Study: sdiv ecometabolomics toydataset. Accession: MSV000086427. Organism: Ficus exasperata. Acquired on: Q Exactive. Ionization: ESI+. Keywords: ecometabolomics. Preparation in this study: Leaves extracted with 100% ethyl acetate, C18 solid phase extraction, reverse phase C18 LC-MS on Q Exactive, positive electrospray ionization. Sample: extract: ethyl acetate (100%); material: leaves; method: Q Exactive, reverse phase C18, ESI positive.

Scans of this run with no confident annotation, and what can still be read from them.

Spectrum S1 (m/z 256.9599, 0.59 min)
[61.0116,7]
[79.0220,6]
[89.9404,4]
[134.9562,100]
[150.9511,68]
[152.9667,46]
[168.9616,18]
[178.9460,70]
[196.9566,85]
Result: Likely inorganic or metal-containing ion.

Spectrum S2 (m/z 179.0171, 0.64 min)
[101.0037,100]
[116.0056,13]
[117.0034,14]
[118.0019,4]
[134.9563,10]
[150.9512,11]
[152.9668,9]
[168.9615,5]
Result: Best ion formula, uncertain: C4H12NaO2S2+.
Peak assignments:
134.9563: CH4NaO2S2+
101.0037: C2H6NaOS+

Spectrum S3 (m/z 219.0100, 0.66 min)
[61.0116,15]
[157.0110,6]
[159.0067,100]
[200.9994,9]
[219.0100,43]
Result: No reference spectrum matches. Formula candidates: C11H7O3S+ (score 0.58, explains 83%); C6H8ClN4OS+ (score 0.33, explains 84%). Top candidate: [M+H]+ of C11H6O3S.

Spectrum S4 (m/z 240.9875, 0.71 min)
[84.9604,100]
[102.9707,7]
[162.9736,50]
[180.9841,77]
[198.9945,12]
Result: Likely inorganic or metal-containing ion.

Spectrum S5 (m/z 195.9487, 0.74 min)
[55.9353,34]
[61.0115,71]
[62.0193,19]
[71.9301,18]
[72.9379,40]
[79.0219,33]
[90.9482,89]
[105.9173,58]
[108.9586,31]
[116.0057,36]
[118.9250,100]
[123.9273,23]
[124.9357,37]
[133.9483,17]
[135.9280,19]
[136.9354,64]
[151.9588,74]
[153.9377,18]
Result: Likely inorganic or metal-containing ion.

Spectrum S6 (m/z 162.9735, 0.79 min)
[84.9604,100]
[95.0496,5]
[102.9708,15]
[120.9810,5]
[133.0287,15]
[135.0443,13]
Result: Reads as calcium adduct ion (CaC3H7O3S+).

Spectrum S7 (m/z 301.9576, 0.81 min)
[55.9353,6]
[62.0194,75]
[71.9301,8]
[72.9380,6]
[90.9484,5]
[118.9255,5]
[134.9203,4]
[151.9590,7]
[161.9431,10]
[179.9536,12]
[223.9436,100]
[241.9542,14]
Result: Likely inorganic or metal-containing ion.

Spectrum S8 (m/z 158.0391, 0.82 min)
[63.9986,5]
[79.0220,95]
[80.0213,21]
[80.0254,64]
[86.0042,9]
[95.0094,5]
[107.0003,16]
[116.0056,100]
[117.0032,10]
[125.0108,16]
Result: Composition C4H13O2S2+; not identified further. The selected precursor is its M+1 isotope peak.

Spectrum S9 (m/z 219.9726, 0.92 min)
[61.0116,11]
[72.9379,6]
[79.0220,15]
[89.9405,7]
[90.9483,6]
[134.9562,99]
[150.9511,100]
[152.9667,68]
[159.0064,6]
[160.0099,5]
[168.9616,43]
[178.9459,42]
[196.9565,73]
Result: Likely inorganic or metal-containing ion.

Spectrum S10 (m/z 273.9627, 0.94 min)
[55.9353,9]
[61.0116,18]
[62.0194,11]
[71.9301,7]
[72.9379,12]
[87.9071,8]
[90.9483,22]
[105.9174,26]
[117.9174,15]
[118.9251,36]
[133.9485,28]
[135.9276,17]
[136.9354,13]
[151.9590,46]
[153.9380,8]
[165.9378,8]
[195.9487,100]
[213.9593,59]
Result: Likely inorganic or metal-containing ion.

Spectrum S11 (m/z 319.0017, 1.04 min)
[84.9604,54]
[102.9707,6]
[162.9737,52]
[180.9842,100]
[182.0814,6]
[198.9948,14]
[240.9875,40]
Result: Likely inorganic or metal-containing ion.

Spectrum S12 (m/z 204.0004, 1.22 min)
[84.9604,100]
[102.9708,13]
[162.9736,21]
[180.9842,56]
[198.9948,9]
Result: Likely inorganic or metal-containing ion.

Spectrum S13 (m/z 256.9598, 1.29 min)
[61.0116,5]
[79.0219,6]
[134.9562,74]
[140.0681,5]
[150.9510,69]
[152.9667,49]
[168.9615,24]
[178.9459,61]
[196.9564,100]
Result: Likely inorganic or metal-containing ion.

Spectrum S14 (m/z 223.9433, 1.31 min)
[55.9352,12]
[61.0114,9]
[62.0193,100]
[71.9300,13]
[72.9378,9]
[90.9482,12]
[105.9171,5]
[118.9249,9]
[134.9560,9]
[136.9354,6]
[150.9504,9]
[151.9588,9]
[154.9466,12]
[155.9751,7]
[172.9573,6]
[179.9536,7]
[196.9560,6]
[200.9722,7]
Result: Likely inorganic or metal-containing ion.

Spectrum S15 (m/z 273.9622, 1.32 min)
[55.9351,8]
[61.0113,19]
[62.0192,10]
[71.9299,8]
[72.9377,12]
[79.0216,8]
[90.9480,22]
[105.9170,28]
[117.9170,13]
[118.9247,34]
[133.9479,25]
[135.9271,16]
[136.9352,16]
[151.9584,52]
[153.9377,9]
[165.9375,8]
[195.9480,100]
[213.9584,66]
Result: Likely inorganic or metal-containing ion.

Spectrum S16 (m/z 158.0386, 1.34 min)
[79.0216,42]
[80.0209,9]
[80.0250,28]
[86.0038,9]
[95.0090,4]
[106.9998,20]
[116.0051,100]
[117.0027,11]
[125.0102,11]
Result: Composition C4H13O2S2+; not identified further. The selected precursor is its M+1 isotope peak.

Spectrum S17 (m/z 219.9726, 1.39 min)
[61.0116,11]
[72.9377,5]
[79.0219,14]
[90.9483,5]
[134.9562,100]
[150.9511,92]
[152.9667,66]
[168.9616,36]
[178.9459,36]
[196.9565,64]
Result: Likely inorganic or metal-containing ion.

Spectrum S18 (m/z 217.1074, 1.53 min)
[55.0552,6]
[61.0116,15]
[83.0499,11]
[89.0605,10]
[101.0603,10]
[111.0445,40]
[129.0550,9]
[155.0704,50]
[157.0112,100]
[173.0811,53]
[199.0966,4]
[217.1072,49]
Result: Best ion formula, uncertain: C10H17O5+. A better scan would help confirm this.
Peak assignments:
217.1072: C10H17O5+ (precursor)
199.0966: C10H15O4+
173.0811: C8H13O4+
155.0704: C8H11O3+
129.0550: C6H9O3+
111.0445: C6H7O2+
101.0603: C5H9O2+
89.0605: C4H9O2+
83.0499: C5H7O+
55.0552: C4H7+

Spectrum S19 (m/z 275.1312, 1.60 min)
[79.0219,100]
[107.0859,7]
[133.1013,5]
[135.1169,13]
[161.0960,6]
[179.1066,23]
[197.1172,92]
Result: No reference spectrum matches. Formula candidates: C13H23O4S+ (score 0.59, explains 100%). Top candidate: [M+H]+ of C13H22O4S. Assuming C13H23O4S+: main product ions: 197.1172 C11H17O3+, 179.1066 C11H15O2+, 161.0960 C11H13O+, 135.1169 C10H15+, 133.1013 C10H13+, 107.0859 C8H11+, 79.0219 C2H7OS+.

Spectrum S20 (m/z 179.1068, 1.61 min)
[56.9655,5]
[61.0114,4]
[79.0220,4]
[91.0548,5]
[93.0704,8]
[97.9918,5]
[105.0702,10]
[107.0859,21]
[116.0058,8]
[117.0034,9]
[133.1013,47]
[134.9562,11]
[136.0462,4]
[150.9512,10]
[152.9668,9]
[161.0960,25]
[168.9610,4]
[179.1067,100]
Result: Composition C11H15O2+; not identified further.
Peak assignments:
179.1067: C11H15O2+ (precursor)
161.0960: C11H13O+
133.1013: C10H13+
107.0859: C8H11+
105.0702: C8H9+
93.0704: C7H9+
91.0548: C7H7+
Chance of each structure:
26% Loliolide, CC1(C)CC(O)CC2(C)OC(=O)C=C12 as [M+H-H2O]+
14% Actinidiolide, CC1(C)CC=CC2(C)OC(=O)C=C12 as [M+H]+
6% 4a,7-dimethyl-6,8a-dihydro-5H-chromen-2-one, CC1=CC2OC(=O)C=CC2(C)CC1 as [M+H]+
3% 5,7,7-trimethyl-6,7a-dihydro-1-benzofuran-2-one, CC1=CC2=CC(=O)OC2C(C)(C)C1 as [M+H]+
51% not listed

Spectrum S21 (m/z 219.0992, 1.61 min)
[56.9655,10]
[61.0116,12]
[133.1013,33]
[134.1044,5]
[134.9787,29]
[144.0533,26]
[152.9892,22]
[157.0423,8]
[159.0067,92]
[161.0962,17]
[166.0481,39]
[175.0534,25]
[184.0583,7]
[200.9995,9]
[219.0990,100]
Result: Best ion formula, uncertain: C11H16NaO3+. A better scan would help confirm this. Some main peaks are unassigned, so the spectrum may be mixed.

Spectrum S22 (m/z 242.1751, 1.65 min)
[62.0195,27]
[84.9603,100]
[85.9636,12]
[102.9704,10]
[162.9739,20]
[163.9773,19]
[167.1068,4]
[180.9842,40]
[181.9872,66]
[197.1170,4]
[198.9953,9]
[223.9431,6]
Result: Likely inorganic or metal-containing ion.

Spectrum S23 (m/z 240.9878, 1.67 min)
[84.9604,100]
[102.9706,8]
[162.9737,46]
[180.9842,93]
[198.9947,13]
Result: Likely inorganic or metal-containing ion.

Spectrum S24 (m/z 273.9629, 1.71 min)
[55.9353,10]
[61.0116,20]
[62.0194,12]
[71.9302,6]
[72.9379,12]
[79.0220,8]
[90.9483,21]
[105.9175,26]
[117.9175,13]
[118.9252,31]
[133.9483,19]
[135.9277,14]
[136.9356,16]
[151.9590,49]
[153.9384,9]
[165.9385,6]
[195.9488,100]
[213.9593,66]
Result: Likely inorganic or metal-containing ion.

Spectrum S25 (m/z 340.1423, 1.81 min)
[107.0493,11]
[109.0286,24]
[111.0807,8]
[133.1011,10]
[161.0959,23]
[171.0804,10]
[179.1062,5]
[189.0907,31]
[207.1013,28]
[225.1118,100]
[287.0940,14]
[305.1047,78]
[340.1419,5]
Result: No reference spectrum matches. Formula candidates: C13H26NO7S+ (score 0.27, explains 100%). Mass differences fit H2O + NH3 to 305.1047.
